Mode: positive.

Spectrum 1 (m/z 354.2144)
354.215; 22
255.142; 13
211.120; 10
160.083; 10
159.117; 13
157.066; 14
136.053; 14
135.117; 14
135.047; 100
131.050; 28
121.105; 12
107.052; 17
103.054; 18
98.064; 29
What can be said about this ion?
By mass alone: 159.117 C12H15+, 135.117 C10H15+, 103.054 C8H7+. No formula scored well. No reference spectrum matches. It comes off at 9.7 min.

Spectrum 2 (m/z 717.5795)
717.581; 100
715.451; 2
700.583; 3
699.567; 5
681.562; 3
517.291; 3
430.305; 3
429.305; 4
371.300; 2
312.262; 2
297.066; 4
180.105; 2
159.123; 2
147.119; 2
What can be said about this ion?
Tentative composition C48H77O4+. This ion alone may not settle the call. It comes off at 9.9 min.

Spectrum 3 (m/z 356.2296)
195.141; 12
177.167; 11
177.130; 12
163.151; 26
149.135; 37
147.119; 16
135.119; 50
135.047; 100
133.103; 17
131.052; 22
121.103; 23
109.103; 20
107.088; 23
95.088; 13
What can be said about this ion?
Tentative composition C15H34NO8+. The call may need more than this one scan. Much of the strong signal is not assigned to this ion. It comes off at 10.0 min.

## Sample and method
Listed for the study as a whole: Homo sapiens, Rattus norvegicus
Acquired on: maXis
Preparation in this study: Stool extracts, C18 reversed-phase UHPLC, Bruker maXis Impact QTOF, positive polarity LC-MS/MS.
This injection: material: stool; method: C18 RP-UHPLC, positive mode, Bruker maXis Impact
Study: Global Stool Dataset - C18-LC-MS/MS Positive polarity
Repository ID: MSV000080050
